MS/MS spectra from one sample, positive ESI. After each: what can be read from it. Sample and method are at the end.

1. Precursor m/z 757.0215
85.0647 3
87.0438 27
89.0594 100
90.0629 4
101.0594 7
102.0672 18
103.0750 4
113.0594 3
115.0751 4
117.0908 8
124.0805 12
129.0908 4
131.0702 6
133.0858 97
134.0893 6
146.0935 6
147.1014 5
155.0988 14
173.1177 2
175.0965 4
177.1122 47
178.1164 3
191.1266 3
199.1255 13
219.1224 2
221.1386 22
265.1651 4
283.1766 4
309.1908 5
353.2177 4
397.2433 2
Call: Fragments with one fitting formula: 131.0702 C6H11O3+, 89.0594 C4H9O2+, 87.0438 C4H7O2+. Often a marker: 89.0594 (polyethylene glycol unit); isomers are possible. RT 583 s.

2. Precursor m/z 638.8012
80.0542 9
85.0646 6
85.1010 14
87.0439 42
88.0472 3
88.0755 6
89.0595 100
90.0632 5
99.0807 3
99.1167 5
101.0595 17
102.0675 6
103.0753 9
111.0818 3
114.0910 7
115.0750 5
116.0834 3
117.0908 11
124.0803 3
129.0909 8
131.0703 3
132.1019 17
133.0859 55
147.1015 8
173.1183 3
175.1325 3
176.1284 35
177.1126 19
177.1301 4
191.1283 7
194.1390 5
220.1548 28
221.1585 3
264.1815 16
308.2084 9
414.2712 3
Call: Fragments with one fitting formula: 147.1015 C7H15O3+, 132.1019 C6H14NO2+, 129.0909 C7H13O2+, 117.0908 C6H13O2+, 103.0753 C5H11O2+, 101.0595 C5H9O2+, 89.0595 C4H9O2+, 88.0755 C4H10NO+, 87.0439 C4H7O2+, 85.1010 C6H13+. Often a marker: 89.0595 (polyethylene glycol unit); isomers are possible. RT 586 s.

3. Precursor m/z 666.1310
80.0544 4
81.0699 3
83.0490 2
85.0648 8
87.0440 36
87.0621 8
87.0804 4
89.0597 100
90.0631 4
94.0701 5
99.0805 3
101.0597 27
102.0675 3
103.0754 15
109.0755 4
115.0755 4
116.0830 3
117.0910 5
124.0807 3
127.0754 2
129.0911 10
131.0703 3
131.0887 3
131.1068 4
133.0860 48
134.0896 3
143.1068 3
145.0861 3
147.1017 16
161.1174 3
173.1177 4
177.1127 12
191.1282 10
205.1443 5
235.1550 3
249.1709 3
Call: Tentative formulas, best first: C28H28NO18+, score 0.90. If C28H28NO18+: fragment formulas: 177.1127 C8H17O4+, 173.1177 C9H17O3+, 147.1017 C7H15O3+, 129.0911 C7H13O2+, 117.0910 C6H13O2+, 115.0755 C6H11O2+, 103.0754 C5H11O2+, 101.0597 C5H9O2+, 89.0597 C4H9O2+, 87.0804 C5H11O+, 87.0440 C4H7O2+, 85.0648 C5H9O+. RT 587 s.

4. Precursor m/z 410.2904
67.0541 10 C5H7+
69.0697 4 C5H9+
71.0853 4
81.0697 13 C6H9+
83.0854 6 C6H11+
84.0442 70 C4H6NO+
85.0282 2
85.1010 3
89.0595 10
93.0697 3
95.0854 13 C7H11+
97.0645 2
97.1010 4 C7H13+
102.0548 40 C4H8NO2+
107.0855 3
109.1012 9 C8H13+
121.1015 3
123.1168 4 C9H15+
130.0499 100 C5H8NO3+
133.0858 5
133.1014 3
148.0605 86 C5H10NO4+
161.1327 3
239.1500 3
245.2277 3
263.2380 4 C18H31O+
304.2643 3
410.2931 4 C23H40NO5+ (precursor)
Call: C23H40NO5+; most likely C23H39NO5 as [M+H]+. No structure assigned. Likely class: Carboxylic acids and derivatives. RT 618 s.

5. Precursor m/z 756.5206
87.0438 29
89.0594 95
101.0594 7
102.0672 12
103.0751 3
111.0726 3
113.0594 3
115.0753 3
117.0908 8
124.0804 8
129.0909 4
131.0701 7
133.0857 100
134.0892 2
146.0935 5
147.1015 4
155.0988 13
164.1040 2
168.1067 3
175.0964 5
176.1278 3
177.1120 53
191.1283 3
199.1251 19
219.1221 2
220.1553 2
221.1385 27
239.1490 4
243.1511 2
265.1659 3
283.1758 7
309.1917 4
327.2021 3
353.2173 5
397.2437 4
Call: Tentative formulas, best first: C41H75NO9P+, score 0.28. Fragments with one fitting formula: 131.0701 C6H11O3+, 117.0908 C6H13O2+, 89.0594 C4H9O2+, 87.0438 C4H7O2+. Often a marker: 89.0594 (polyethylene glycol unit); isomers are possible. RT 583 s.

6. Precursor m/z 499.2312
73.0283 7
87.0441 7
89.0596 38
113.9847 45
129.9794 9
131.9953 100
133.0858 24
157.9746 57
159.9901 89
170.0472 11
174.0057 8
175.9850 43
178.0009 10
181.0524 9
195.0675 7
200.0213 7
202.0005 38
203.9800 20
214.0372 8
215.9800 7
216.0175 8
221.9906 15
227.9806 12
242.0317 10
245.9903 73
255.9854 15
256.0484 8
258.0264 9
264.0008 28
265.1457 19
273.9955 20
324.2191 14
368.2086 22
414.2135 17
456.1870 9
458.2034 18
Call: Fragments with one fitting formula: 89.0596 C4H9O2+, 87.0441 C4H7O2+, 73.0283 C3H5O2+. Often a marker: 89.0596 (polyethylene glycol unit); isomers are possible. RT 611 s.

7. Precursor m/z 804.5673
87.0439 3
89.0596 8 C4H9O2+
101.0598 2
103.0753 26 C5H11O2+
104.0786 4
115.0754 3
117.0909 9 C6H13O2+
131.0703 100 C6H11O3+
132.0737 20
133.0860 5
175.1333 3
189.1124 3
247.1542 2
283.0203 6
Call: C39H82NO15+; most likely C39H78O15 as [M+NH4]+. No structure assigned. RT 588 s.
Structure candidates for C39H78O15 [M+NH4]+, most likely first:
- 0.07 CC(O)COC(C)COC(C)COC(C)COC(C)COC(C)COC(C)COC(C)COC(C)COC(C)COC(C)COC(C)COC(C)C(=O)O (in silico)
- 0.06 CC(O)COC(C)COC(C)COC(C)COC(C)COC(C)COC(C)COC(C)COC(C)COC(C)COC(C)COC(C)COCCC(=O)O
- 0.87 none of these

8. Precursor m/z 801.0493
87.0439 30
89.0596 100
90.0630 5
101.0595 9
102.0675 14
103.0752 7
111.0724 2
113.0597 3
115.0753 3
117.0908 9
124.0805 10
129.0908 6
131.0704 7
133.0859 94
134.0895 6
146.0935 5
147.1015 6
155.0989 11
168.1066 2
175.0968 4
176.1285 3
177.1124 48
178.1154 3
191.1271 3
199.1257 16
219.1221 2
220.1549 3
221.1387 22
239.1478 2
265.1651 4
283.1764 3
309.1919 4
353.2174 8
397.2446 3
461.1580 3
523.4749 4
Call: Fragments with one fitting formula: 147.1015 C7H15O3+, 131.0704 C6H11O3+, 129.0908 C7H13O2+, 117.0908 C6H13O2+, 103.0752 C5H11O2+, 101.0595 C5H9O2+, 89.0596 C4H9O2+, 87.0439 C4H7O2+. Often a marker: 89.0596 (polyethylene glycol unit); isomers are possible. RT 582 s.

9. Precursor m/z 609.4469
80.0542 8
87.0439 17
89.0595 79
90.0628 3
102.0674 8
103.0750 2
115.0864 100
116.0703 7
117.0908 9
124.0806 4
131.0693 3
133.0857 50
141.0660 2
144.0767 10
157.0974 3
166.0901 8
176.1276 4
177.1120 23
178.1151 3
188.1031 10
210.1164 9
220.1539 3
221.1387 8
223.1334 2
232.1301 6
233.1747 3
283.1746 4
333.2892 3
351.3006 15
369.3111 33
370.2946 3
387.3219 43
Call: Fragments with one fitting formula: 144.0767 C5H10N3O2+, 116.0703 C5H10NO2+, 115.0864 C5H11N2O+, 89.0595 C4H9O2+, 87.0439 C4H7O2+. Often a marker: 89.0595 (polyethylene glycol unit); isomers are possible. RT 604 s.

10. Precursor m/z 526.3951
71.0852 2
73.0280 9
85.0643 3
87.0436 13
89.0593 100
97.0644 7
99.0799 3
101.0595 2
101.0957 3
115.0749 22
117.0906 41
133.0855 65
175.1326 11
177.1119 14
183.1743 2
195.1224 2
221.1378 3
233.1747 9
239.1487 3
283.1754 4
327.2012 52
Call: Tentative formulas, best first: C26H56NO9+, score 0.51. Top candidate: [M+NH4]+ of C26H52O9. If C26H56NO9+: peaks explained: 327.2012 C14H31O8+, 283.1754 C12H27O7+, 233.1747 C12H25O4+, 177.1119 C8H17O4+, 175.1326 C9H19O3+, 117.0906 C6H13O2+, 115.0749 C6H11O2+, 97.0644 C6H9O+, 89.0593 C4H9O2+, 87.0436 C4H7O2+, 73.0280 C3H5O2+. RT 587 s.

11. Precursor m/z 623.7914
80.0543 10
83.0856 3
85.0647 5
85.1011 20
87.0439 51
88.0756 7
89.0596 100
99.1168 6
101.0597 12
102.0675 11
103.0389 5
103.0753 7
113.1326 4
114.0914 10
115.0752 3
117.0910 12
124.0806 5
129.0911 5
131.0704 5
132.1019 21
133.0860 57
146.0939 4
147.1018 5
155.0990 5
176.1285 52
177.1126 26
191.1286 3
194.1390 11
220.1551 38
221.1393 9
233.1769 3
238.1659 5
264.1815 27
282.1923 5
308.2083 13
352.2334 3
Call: Fragments with one fitting formula: 132.1019 C6H14NO2+, 117.0910 C6H13O2+, 114.0914 C6H12NO+, 103.0753 C5H11O2+, 103.0389 C4H7O3+, 101.0597 C5H9O2+, 99.1168 C7H15+, 89.0596 C4H9O2+, 88.0756 C4H10NO+, 87.0439 C4H7O2+, 85.1011 C6H13+. Often a marker: 89.0596 (polyethylene glycol unit); isomers are possible. RT 587 s.

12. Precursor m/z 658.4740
87.0439 5 C4H7O2+
89.0596 20 C4H9O2+
101.0596 100 C5H9O2+
117.0910 3
132.1019 3
133.0859 12
177.1126 3
220.1548 2
459.2823 3
Call: C32H68NO12+; most likely C32H64O12 as [M+NH4]+. No structure assigned. RT 587 s.
Structure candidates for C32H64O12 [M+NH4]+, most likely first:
- 0.06 CC(=O)OC(C)COC(C)COC(C)COC(C)COC(C)COC(C)COC(C)COC(C)COC(C)COC(C)CO (in silico)
- 0.04 CC(=O)OCC(C)OCC(C)OCC(C)OCC(C)OCC(C)OCC(C)OCC(C)OCC(C)OCC(C)OCC(C)O (in silico)
- 0.03 CCC(=O)OCCOCC(C)OCC(C)OCC(C)OCC(C)OCC(C)OCC(C)OCC(C)OCC(C)OCC(C)O (in silico)
- 0.87 none of these

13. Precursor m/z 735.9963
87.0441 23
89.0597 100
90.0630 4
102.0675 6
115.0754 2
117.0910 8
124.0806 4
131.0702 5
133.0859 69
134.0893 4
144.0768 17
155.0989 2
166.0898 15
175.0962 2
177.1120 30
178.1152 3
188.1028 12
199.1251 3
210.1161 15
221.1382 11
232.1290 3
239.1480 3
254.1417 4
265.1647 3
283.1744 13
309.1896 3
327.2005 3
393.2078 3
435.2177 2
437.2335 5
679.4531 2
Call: Fragments with one fitting formula: 144.0768 C5H10N3O2+, 117.0910 C6H13O2+, 89.0597 C4H9O2+, 87.0441 C4H7O2+. Often a marker: 89.0597 (polyethylene glycol unit); isomers are possible. RT 623 s.

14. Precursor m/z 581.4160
80.0546 3
85.0649 5 C5H9O+
87.0443 17 C4H7O2+
87.0624 4
89.0599 48
90.0634 3
101.0599 12 C5H9O2+
102.0677 3
103.0756 6 C5H11O2+
109.0756 3
115.0868 100 C5H11N2O+
116.0708 7 C5H10NO2+
129.0913 5 C7H13O2+
133.0862 26
141.0661 3
147.1018 7 C7H15O3+
157.0974 3
158.0815 2
173.1174 2
177.1127 7
191.1280 5 C9H19O4+
223.1336 3
305.2592 4
323.2695 15 C19H35N2O2+
324.2532 2
341.2797 34 C19H37N2O3+
342.2643 3
359.2903 44 C19H39N2O4+
Call: Best ion formula, uncertain: C32H57N2O7+. RT 577 s.

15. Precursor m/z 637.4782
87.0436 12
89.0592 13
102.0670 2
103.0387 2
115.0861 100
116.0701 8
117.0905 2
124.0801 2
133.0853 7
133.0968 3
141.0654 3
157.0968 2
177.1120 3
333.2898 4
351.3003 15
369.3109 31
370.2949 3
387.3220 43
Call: Tentative formulas, best first: C36H65N2O7+, score 0.41. Fragments with one fitting formula: 116.0701 C5H10NO2+, 115.0861 C5H11N2O+, 89.0592 C4H9O2+, 87.0436 C4H7O2+. RT 623 s.

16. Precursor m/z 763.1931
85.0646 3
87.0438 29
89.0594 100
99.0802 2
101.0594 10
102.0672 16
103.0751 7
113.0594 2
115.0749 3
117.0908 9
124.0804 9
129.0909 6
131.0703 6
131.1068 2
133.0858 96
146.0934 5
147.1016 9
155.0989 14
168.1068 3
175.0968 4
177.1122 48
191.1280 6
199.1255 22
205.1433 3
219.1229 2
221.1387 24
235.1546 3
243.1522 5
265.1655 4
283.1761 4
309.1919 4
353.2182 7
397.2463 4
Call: Fragments with one fitting formula: 147.1016 C7H15O3+, 131.0703 C6H11O3+, 129.0909 C7H13O2+, 117.0908 C6H13O2+, 89.0594 C4H9O2+, 87.0438 C4H7O2+. Often a marker: 89.0594 (polyethylene glycol unit); isomers are possible. RT 597 s.

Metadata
Species: Burkholderia
Mass spectrometer: Orbitrap ID-X
Preparation in this study: Culture extracts made by butanol extraction, XAD resin adsorption or methanol pellet extraction; non-targeted LC-MS/MS on an Orbitrap ID-X.
Medium: M20
Extract: XAD resin
Method: Orbitrap ID-X LC-MS/MS
Title: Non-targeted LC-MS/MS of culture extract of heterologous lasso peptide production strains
